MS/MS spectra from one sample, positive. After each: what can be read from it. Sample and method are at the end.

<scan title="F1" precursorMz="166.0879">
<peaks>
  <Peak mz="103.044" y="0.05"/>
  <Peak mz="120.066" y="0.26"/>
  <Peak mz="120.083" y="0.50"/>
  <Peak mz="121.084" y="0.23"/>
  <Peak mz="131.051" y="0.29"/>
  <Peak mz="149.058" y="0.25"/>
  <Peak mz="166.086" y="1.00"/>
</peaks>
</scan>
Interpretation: C9H12NO2+; most likely C9H11NO2 as [M+H]+. No structure assigned. Retention 0.8 min.

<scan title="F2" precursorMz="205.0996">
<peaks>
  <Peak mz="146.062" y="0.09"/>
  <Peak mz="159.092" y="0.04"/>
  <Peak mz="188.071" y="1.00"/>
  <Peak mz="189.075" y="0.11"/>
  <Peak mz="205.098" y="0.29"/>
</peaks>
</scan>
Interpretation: [M+H]+ of C11H12N2O2, probably Tryptophan, NC(Cc1c[nH]c2ccccc12)C(=O)O. Class: Indoles and derivatives. Estimated probability 0.82. Retention 0.9 min.
Chance of each structure for C11H12N2O2 [M+H]+: 82% Tryptophan, NC(Cc1c[nH]c2ccccc12)C(=O)O | 18% something else
Annotated peaks: 146.062 C9H8NO+ (loss of C2H5NO) | 159.092 C10H11N2+ tryptophan immonium | 188.071 C11H10NO2+ (loss of NH3) | 205.098 C11H13N2O2+ (precursor)

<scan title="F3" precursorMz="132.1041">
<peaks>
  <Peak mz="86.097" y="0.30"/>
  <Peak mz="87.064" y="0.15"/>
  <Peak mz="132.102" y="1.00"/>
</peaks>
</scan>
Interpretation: Tentative composition C6H14NO2+. A better scan would help confirm this. Estimated probability 0.88. Retention 1.2 min.
Chance of each structure for C6H13NO2 [M+H]+: 11% Leucine, CC(C)CC(N)C(=O)O | 89% something else
Annotated peaks: 86.097 C5H12N+ (loss of CH2O2) | 132.102 C6H14NO2+ (precursor)

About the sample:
Sample origin: Homo sapiens
Acquired on: maXis
Preparation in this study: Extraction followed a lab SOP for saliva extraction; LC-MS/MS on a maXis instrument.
Study design: Cultures of human cells and their media were analysed by LC-MS on a maXis instrument.
Method: maXis
Material: cell culture
Title: Human cell cultures
Tags: cell cultures, media
